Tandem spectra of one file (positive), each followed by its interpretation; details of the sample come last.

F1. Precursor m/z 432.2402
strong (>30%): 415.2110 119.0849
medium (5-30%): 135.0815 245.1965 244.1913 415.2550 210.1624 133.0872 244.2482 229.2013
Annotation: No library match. Formula: undetermined. Precursor loses NH3 to 415.2110. By mass alone: 135.0815 C9H11O+. Observed at 179 s.

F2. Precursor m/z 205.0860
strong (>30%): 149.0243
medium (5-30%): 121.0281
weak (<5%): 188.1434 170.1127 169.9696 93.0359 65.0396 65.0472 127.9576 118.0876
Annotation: Likely Monobutyl phthalate, CCCCOC(=O)c1ccccc1C(=O)O or a close isomer (C12H14O4, [M+H-H2O]+). Likely class: Benzene and substituted derivatives. Observed at 181 s.
Fragment ions: 149.0243 = C8H5O3+; 121.0281 = C7H5O2+
Structure candidates for C12H14O4 [M+H-H2O]+, most likely first: Monobutyl phthalate, CCCCOC(=O)c1ccccc1C(=O)O, p=0.39; none of these, p=0.61

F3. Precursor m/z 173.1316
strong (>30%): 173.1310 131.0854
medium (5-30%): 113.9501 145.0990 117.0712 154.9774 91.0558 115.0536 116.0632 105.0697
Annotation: Ion formula probably C13H17+. This scan alone may not settle the call. Observed at 183 s.

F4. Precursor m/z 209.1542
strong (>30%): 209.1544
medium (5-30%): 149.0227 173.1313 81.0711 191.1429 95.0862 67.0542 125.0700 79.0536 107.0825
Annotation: The ion is C13H21O2+. Observed at 184 s.

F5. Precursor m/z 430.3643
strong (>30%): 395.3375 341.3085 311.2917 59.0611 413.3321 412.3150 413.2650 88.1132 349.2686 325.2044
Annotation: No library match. Formula: undetermined. By mass alone: 88.1132 C5H14N+, 59.0611 C2H7N2+. Observed at 184 s.

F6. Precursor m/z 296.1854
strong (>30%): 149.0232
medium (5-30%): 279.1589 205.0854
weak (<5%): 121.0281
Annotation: Likely Dibutyl phthalate, CCCCOC(=O)c1ccccc1C(=O)OCCCC or a close isomer (C16H22O4, [M+NH4]+). Likely class: Benzene and substituted derivatives. Observed at 191 s.
Fragment ions: 279.1589 = C16H23O4+; 149.0232 = C8H5O3+
Structure candidates for C16H22O4 [M+NH4]+, most likely first: Dibutyl phthalate, CCCCOC(=O)c1ccccc1C(=O)OCCCC, p=0.45; Diisobutyl phthalate, CC(C)COC(=O)c1ccccc1C(=O)OCC(C)C, p=0.03; none of these, p=0.52

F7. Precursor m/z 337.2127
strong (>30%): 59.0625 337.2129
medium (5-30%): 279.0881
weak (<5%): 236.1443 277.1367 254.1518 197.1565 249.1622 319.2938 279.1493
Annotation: The ion is C18H29N2O4+. Another ion of the same compound would help confirm this. Much of the strong signal is not assigned to this ion. Observed at 192 s.

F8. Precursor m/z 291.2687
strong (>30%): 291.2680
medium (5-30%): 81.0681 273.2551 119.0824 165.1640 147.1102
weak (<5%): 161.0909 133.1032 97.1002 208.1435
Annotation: Ion formula probably C20H35O+. Observed at 194 s.

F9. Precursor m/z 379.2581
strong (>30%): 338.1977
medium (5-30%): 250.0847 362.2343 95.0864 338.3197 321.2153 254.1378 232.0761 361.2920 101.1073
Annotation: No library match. Formula: undetermined. By mass alone: 101.1073 C5H13N2+, 95.0864 C7H11+. Observed at 195 s.

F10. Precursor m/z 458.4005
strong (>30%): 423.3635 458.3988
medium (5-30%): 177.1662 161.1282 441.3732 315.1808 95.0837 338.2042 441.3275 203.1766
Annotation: Ion formula probably C30H52NO2+. Observed at 195 s.

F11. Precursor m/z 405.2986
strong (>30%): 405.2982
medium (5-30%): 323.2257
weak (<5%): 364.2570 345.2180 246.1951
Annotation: The ion is C23H42NaO4+. Another ion of the same compound would help confirm this. Observed at 197 s.

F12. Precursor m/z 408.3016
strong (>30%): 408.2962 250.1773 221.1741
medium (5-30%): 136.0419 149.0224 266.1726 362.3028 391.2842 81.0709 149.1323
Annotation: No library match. Formula: undetermined. By mass alone: 149.1323 C11H17+, 81.0709 C6H9+. Observed at 199 s.

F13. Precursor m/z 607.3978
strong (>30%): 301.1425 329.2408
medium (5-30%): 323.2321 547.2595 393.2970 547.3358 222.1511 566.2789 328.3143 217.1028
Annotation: Ion formula probably C36H56NaO6+. Observed at 201 s.
Fragment ions: 547.3358 = C33H48NaO5+; 323.2321 = C21H32NaO+

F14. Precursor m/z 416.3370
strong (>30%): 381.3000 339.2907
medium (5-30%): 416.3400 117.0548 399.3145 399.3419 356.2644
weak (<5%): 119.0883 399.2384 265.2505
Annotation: Ion formula probably C23H46NO5+. Observed at 202 s.
Fragment ions: 416.3400 = C23H46NO5+ (precursor); 381.3000 = C23H41O4+; 339.2907 = C21H39O3+; 117.0548 = C5H9O3+

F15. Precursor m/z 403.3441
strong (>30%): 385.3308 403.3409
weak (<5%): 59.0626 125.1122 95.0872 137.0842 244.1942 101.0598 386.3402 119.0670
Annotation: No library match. Tentative formulas, best first: C23H47O5+ (score 0.72, explains 48%); C24H43N4O+ (score 0.25, explains 54%). Top candidate: [M+H]+ of C23H46O5. Observed at 209 s.

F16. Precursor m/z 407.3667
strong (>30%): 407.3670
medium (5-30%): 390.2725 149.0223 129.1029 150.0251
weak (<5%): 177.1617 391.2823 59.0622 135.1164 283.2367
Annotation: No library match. Formula: undetermined. By mass alone: 135.1164 C10H15+, 129.1029 C6H13N2O+. Observed at 214 s.

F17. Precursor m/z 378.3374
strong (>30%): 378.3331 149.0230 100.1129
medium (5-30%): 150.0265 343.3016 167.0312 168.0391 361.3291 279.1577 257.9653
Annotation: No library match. Formula: undetermined. Precursor loses H2O + NH3 to 343.3016. By mass alone: 168.0391 C6H6N3O3+, 100.1129 C6H14N+. Observed at 214 s.

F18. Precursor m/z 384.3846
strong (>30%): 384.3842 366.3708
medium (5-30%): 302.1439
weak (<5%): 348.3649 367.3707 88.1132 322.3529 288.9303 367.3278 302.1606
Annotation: Ion formula probably C24H50NO2+. This scan alone may not settle the call. Observed at 225 s.
Fragment ions: 384.3842 = C24H50NO2+ (precursor); 366.3708 = C24H48NO+; 348.3649 = C24H46N+; 88.1132 = C5H14N+

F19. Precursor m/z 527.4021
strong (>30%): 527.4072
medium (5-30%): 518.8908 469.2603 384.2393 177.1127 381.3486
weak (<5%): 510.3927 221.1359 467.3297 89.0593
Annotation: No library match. Formula: undetermined. By mass alone: 89.0593 C4H9O2+. Observed at 225 s.

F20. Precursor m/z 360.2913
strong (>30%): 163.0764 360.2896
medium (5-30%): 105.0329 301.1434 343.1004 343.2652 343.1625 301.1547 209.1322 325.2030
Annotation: Ion formula probably C23H38NO2+. Observed at 230 s.
Fragment ions: 360.2896 = C23H38NO2+ (precursor); 343.2652 = C23H35O2+; 163.0764 = C10H11O2+; 105.0329 = C7H5O+

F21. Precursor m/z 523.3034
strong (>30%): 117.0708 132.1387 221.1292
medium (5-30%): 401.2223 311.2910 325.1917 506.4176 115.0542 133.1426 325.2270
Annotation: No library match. Formula: undetermined. By mass alone: 132.1387 C7H18NO+, 117.0708 C9H9+, 115.0542 C9H7+. Observed at 230 s.

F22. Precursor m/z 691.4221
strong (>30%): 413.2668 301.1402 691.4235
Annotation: Ion formula probably C40H60NaO8+. This scan alone may not settle the call. Observed at 231 s.
Fragment ions: 691.4235 = C40H60NaO8+ (precursor); 301.1402 = C16H22NaO4+

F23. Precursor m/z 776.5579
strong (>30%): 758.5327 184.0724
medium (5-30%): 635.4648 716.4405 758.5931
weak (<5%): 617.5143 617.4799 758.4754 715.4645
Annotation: Ion formula probably C45H79NO7P+. Observed at 231 s.

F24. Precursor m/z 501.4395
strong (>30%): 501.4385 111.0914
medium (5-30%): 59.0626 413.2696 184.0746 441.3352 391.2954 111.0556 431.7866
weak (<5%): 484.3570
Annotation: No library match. Formula: undetermined. By mass alone: 111.0914 C6H11N2+, 111.0556 C5H7N2O+. Observed at 239 s.

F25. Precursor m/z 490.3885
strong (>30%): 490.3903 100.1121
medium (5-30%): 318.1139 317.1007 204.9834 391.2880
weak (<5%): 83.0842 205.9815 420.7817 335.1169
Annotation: Ion C30H52NO4+, likely [M+H]+ of C30H51NO4; structure open. Likely class: Steroids and steroid derivatives. This scan alone may not settle the call. Observed at 242 s.
Fragment ions: 490.3903 = C30H52NO4+ (precursor); 100.1121 = C6H14N+

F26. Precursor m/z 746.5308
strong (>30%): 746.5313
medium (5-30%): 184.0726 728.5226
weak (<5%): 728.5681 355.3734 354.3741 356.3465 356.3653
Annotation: Probably PC 32:2;O, C40H76NO9P, as [M+H]+. Observed at 242 s.
Fragment ions: 746.5313 = C40H77NO9P+ (precursor); 728.5226 = C40H75NO8P+; 354.3741 = C23H48NO+; 184.0726 = C5H15NO4P+

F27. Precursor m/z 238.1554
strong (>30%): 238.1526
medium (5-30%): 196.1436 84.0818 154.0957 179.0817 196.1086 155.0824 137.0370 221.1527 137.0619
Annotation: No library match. Formula: undetermined. Precursor loses C2H2O to 196.1436, C3H6 to 196.1086, C3H9N to 179.0817. By mass alone: 84.0818 C5H10N+. Commonly read as 84.0818 (lysine or pipecolate immonium), though other structures fit. Observed at 261 s.

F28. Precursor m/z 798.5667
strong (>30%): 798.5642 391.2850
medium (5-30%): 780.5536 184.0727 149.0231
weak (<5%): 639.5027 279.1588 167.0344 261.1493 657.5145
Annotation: Ion C44H81NO9P+, likely [M+H]+ of C44H80NO9P; structure open. Likely class: Glycerophospholipids. Observed at 263 s.
Fragment ions: 798.5642 = C44H81NO9P+ (precursor); 780.5536 = C44H79NO8P+; 639.5027 = C41H67O5+; 391.2850 = C24H39O4+; 279.1588 = C16H23O4+; 184.0727 = C5H15NO4P+; 167.0344 = C8H7O4+; 149.0231 = C8H5O3+

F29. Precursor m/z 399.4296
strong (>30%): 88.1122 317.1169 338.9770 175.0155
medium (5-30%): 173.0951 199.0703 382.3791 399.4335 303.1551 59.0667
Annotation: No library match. Formula: undetermined. By mass alone: 88.1122 C5H14N+. Observed at 264 s.

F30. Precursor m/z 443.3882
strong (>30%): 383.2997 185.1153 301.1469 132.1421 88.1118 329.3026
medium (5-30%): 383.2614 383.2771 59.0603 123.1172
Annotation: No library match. Formula: undetermined. By mass alone: 123.1172 C9H15+, 88.1118 C5H14N+, 59.0603 C2H7N2+. Observed at 264 s.

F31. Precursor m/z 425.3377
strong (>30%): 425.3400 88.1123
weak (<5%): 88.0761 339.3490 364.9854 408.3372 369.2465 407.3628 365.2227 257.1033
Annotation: The ion is C27H46NaO2+. Another ion of the same compound would help confirm this. Observed at 270 s.

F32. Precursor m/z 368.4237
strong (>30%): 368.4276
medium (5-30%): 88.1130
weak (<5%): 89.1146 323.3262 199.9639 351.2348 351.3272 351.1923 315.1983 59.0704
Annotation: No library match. Formula: undetermined. By mass alone: 88.1130 C5H14N+. Observed at 274 s.

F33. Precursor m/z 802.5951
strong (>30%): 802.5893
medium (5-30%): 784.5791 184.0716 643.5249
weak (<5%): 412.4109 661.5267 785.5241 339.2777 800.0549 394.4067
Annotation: Probably PC 36:2;O, C44H84NO9P, as [M+H]+. This scan alone may not settle the call. Observed at 275 s.
Fragment ions: 802.5893 = C44H85NO9P+ (precursor); 784.5791 = C44H83NO8P+; 184.0716 = C9H12O4+•

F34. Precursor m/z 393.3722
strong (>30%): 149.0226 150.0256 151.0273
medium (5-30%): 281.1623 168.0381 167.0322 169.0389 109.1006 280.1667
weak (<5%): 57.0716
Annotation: Ion formula probably C26H49O2+. Another ion of the same compound would help confirm this. Much of the strong signal is not assigned to this ion. Observed at 277 s.

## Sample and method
Organism: Homo sapiens
Genotype: GCKR knockdown (shRNA)
Material: HuH-7_Lok liver cell line cells
Medium: delipidated serum DMEM
Strain: HuH-7_Lok
Dose: 200 µM oleate for 24 h
Treatment: BSA-oleate
Project: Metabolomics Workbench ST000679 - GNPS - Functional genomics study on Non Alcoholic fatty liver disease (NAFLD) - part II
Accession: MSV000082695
